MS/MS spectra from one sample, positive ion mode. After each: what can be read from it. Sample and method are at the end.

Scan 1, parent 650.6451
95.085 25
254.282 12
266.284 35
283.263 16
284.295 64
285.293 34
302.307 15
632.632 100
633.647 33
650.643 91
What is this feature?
Likely the lipid Cer 42:1;O2 (C42H83NO3, [M+H]+). Estimated probability 0.74. Observed at 8.7 min.
Fragment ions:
  m/z 650.643 C42H84NO3+ precursor
  m/z 632.632 C42H82NO2+
  m/z 284.295 C18H38NO+
  m/z 283.263 C18H35O2+
  m/z 266.284 C18H36N+
  m/z 95.085 C7H11+

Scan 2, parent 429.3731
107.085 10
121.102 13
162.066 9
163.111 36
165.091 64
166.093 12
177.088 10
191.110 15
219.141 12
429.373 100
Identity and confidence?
The ion is C29H49O2+. Observed at 8.8 min.

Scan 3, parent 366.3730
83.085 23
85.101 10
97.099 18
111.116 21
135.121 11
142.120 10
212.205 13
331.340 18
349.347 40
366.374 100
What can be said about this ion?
Tentatively the lipid FA 24:1 amide (C24H47NO, [M+H]+). Observed at 8.1 min.

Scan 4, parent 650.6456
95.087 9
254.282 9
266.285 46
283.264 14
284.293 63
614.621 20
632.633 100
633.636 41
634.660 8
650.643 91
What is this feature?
Tentatively the lipid Cer 42:1;O2 (C42H83NO3, [M+H]+). A better scan would help confirm this. Estimated probability 0.69. Observed at 8.6 min.
Fragment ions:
  m/z 650.643 C42H84NO3+ precursor
  m/z 632.633 C42H82NO2+
  m/z 614.621 C42H80NO+
  m/z 284.293 C18H38NO+
  m/z 283.264 C18H35O2+
  m/z 266.285 C18H36N+

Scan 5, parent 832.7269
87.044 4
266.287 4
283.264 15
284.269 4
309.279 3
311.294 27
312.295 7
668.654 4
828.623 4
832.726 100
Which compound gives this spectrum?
By mass alone: 87.044 C4H7O2+. No confident formula. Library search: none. Observed at 8.6 min.

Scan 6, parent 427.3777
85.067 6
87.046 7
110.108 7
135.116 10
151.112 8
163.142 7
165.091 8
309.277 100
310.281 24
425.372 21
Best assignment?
Tentative composition C26H51O4+. Observed at 8.1 min.

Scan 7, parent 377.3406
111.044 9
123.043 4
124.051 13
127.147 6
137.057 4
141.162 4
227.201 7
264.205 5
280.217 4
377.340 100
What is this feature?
Tentative composition C25H45O2+. Estimated probability 0.55. Observed at 8.1 min.
Fragment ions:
  m/z 377.340 C25H45O2+ precursor
  m/z 227.201 C14H27O2+
  m/z 127.147 C9H19+
  m/z 124.051 C7H8O2+•
  m/z 123.043 C7H7O2+
  m/z 111.044 C6H7O2+
Chance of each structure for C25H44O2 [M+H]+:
  5-Nonadecylresorcinol, CCCCCCCCCCCCCCCCCCCc1cc(O)cc(O)c1 32%
  4-nonadecoxyphenol, CCCCCCCCCCCCCCCCCCCOc1ccc(O)cc1 9%
  other 59%

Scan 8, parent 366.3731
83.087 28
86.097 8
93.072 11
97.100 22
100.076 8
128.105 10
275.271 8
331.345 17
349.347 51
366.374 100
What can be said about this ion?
Likely the lipid FA 24:1 amide (C24H47NO, [M+H]+). Observed at 8.1 min.

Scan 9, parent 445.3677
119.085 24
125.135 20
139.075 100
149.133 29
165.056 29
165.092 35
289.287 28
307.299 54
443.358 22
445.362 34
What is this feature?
Tentative composition C29H49O3+. Observed at 8.2 min.

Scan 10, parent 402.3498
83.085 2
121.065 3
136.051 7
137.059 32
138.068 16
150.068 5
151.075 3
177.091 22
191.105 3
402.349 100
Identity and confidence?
By mass alone: 121.065 C8H9O+, 83.085 C6H11+. Formula candidates: C23H49NO2P+ (72% of fragment height). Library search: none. Observed at 8.5 min.

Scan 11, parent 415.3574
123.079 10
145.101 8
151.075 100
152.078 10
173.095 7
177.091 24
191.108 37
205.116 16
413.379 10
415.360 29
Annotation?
Tentative composition C28H47O2+. Estimated probability 0.87. Observed at 8.2 min.
Fragment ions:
  m/z 415.360 C28H47O2+ precursor
  m/z 177.091 C11H13O2+
  m/z 173.095 C12H13O+
  m/z 151.075 C9H11O2+
  m/z 145.101 C11H13+
Chance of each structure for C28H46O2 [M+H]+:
  CC(C)=CCCC(C)CCCC(C)CCCC1(C)CCc2cc(O)c(C)c(C)c2O1 14%
  CC(=CCCC1(C)CCc2cc(O)c(C)c(C)c2O1)CCCC(C)CCCC(C)C 14%
  CC(=CCCC(C)CCCC1(C)CCc2cc(O)c(C)c(C)c2O1)CCCC(C)C 12%
  CC(=CCCC(C)CCCC1(C)CCc2c(C)c(O)cc(C)c2O1)CCCC(C)C 10%
  CC(=CCCC1(C)CCc2c(C)c(O)cc(C)c2O1)CCCC(C)CCCC(C)C 10%
  other 40%

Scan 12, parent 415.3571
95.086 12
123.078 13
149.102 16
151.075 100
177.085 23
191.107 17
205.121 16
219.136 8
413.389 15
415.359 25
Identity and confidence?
C28H47O2+; most likely C28H46O2 as [M+H]+. No structure assigned. Estimated probability 0.79. Observed at 8.1 min.
Fragment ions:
  m/z 415.359 C28H47O2+ precursor
  m/z 205.121 C13H17O2+
  m/z 191.107 C12H15O2+
  m/z 151.075 C9H11O2+
  m/z 95.086 C7H11+
Chance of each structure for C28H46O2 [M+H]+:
  CC(=CCCC1(C)CCc2cc(O)c(C)c(C)c2O1)CCCC(C)CCCC(C)C 19%
  CC(=CCCC(C)CCCC1(C)CCc2cc(O)c(C)c(C)c2O1)CCCC(C)C 17%
  CC(C)=CCCC(C)CCCC(C)CCCC1(C)CCc2cc(O)c(C)c(C)c2O1 11%
  CC(=CCCC(C)CCCC1(C)CCc2c(C)c(O)cc(C)c2O1)CCCC(C)C 6%
  CC(=CCCC1(C)CCc2c(C)c(O)cc(C)c2O1)CCCC(C)CCCC(C)C 4%
  other 43%

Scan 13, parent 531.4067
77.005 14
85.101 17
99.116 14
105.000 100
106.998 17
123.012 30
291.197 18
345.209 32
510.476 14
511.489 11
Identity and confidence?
[M+H]+ of C30H58O5S; probably CCCCCCCCCCCCOC(=O)CCSCCC(=O)OCCCCCCC(O)CCCCC or a near isomer. Estimated probability 0.89. Observed at 8.1 min.
Fragment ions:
  m/z 345.209 C18H33O4S+
  m/z 123.012 C3H7O3S+
  m/z 106.998 C2H3O5+
  m/z 105.000 C3H5O2S+
  m/z 99.116 C7H15+
  m/z 85.101 C6H13+
  m/z 77.005 C2H5OS+
Chance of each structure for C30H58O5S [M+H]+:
  Didodecyl 3,3'-sulphinylbispropionate, CCCCCCCCCCCCOC(=O)CC[S+]([O-])CCC(=O)OCCCCCCCCCCCC 21%
  CCCCCCCCCCCCOC(=O)CCSCCC(=O)OCCCCCCC(O)CCCCC 12%
  other 67%

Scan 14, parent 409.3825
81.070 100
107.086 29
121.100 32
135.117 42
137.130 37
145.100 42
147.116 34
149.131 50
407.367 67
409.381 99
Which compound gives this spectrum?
The ion is C30H49+. Observed at 8.3 min.

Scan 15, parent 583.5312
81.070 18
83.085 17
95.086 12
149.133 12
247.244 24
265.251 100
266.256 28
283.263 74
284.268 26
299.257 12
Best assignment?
The ion is C36H71O5+. A better scan would help confirm this. Observed at 8.4 min.

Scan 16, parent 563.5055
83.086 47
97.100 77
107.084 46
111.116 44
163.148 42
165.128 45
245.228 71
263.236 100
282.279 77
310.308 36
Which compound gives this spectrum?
By mass alone: 165.128 C11H17O+, 163.148 C12H19+, 97.100 C7H13+, 83.086 C6H11+. No confident formula. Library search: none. Observed at 8.2 min.

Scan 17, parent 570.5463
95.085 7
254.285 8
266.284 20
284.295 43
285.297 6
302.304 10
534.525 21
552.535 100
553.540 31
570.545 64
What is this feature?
Tentatively the lipid Cer 35:0;O3 (C35H71NO4, [M+H]+). Estimated probability 0.52. Observed at 8.4 min.
Fragment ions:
  m/z 570.545 C35H72NO4+ precursor
  m/z 552.535 C35H70NO3+
  m/z 534.525 C35H68NO2+
  m/z 302.304 C18H40NO2+
  m/z 284.295 C18H38NO+
  m/z 266.284 C18H36N+
  m/z 254.285 C17H36N+
  m/z 95.085 C7H11+

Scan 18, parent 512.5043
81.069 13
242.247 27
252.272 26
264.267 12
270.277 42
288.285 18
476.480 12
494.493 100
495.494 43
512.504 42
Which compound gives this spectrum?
The ion is C32H66NO3+. A better scan would help confirm this. Observed at 8.3 min.

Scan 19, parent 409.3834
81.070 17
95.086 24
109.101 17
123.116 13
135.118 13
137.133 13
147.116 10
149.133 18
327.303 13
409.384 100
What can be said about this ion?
The ion is C30H49+. A better scan would help confirm this. Estimated probability 0.98. Observed at 8.4 min.
Fragment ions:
  m/z 409.384 C30H49+ precursor
  m/z 327.303 C24H39+
  m/z 149.133 C11H17+
  m/z 147.116 C11H15+
  m/z 137.133 C10H17+
  m/z 123.116 C9H15+
  m/z 109.101 C8H13+
  m/z 95.086 C7H11+
  m/z 81.070 C6H9+

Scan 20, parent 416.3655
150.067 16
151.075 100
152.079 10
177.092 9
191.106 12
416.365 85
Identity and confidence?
Formula candidates: C24H51NO2P+ (56% of fragment height). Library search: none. Observed at 8.7 min.

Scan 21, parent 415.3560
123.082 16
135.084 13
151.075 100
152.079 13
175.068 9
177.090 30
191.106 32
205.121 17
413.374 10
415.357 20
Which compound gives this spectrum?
Tentative composition C28H47O2+. Likely class: Prenol lipids. Estimated probability 0.80. Observed at 8.1 min.
Fragment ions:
  m/z 415.357 C28H47O2+ precursor
  m/z 191.106 C12H15O2+
  m/z 177.090 C11H13O2+
  m/z 151.075 C9H11O2+
Chance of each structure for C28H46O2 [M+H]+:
  CC(C)=CCCC(C)CCCC(C)CCCC1(C)CCc2cc(O)c(C)c(C)c2O1 14%
  CC(=CCCC(C)CCCC1(C)CCc2cc(O)c(C)c(C)c2O1)CCCC(C)C 11%
  CC(=CCCC1(C)CCc2cc(O)c(C)c(C)c2O1)CCCC(C)CCCC(C)C 9%
  dehydro-gamma-tocopherol, Cc1c(O)cc2c(c1C)OC(C)(CCCC(C)CCCC(C)CCCC(C)C)C=C2 9%
  CC(=CCCC(C)CCCC1(C)CCc2c(C)c(O)cc(C)c2O1)CCCC(C)C 7%
  other 50%

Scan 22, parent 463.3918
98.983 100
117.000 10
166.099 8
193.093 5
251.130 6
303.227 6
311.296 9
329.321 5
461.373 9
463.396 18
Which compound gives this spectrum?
Tentative composition C26H56O4P+. Estimated probability 0.53. Observed at 8.4 min.
Fragment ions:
  m/z 329.321 C24H41+
  m/z 98.983 H4O4P+

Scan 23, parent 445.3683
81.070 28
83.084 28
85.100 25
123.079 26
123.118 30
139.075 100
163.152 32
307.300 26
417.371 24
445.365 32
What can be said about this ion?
Tentative composition C29H49O3+. Observed at 8.2 min.

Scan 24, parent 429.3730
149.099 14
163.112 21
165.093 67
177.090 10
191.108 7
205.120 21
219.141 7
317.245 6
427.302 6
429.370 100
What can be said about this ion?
The ion is C29H49O2+. Observed at 8.8 min.

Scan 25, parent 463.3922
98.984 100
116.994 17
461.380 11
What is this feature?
Tentative composition C26H56O4P+. Estimated probability 0.51. Observed at 8.6 min.
Fragment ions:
  m/z 98.984 H4O4P+

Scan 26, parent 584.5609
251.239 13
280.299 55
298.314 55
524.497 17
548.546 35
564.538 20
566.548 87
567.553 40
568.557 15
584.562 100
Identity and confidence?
The ion is C36H74NO4+. A better scan would help confirm this. Observed at 8.8 min.

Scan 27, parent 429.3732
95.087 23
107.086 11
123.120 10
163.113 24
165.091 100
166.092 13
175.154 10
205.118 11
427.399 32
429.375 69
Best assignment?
The ion is C29H49O2+. Observed at 8.5 min.

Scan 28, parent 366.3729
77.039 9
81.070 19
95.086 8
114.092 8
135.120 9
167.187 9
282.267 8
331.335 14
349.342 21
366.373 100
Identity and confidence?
Tentative composition C24H48NO+. Observed at 8.1 min.

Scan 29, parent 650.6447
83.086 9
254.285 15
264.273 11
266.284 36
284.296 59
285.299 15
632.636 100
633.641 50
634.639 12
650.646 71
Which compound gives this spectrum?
Tentatively the lipid Cer 42:1;O2 (C42H83NO3, [M+H]+). A better scan would help confirm this. Estimated probability 0.68. Observed at 8.6 min.
Fragment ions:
  m/z 650.646 C42H84NO3+ precursor
  m/z 632.636 C42H82NO2+
  m/z 284.296 C18H38NO+
  m/z 266.284 C18H36N+
  m/z 254.285 C17H36N+
  m/z 83.086 C6H11+

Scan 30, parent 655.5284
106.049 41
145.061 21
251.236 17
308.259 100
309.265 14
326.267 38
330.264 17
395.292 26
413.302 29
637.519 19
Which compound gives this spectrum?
C37H71N2O7+; most likely C37H70N2O7 as [M+H]+. No structure assigned. Likely class: Carboxylic acids and derivatives. Estimated probability 0.96. Observed at 8.0 min.
Fragment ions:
  m/z 413.302 C22H41N2O5+
  m/z 330.264 C18H36NO4+
  m/z 308.259 C19H34NO2+
  m/z 251.236 C17H31O+
  m/z 145.061 C5H9N2O3+
  m/z 106.049 C3H8NO3+
Chance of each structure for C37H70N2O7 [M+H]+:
  CC(C)CCCCCCCCCCCC(=O)OC(CCCCCCCCCCCC(C)C)CC(=O)NCC(=O)NC(CO)C(=O)O 30%
  NAGlySer 15:0/17:0, CCCCCCCCCCCCCCC(=O)OC(CCCCCCCC)CCCCCCCC(=O)NCC(=O)NC(CO)C(=O)O 13%
  other 57%

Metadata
Sample origin: Homo sapiens
Acquired on: maXis
Sample: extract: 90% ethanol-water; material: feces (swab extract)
Dataset: AMG Veg 500 09222016
Tags: fecal, American Gut, plant eaters
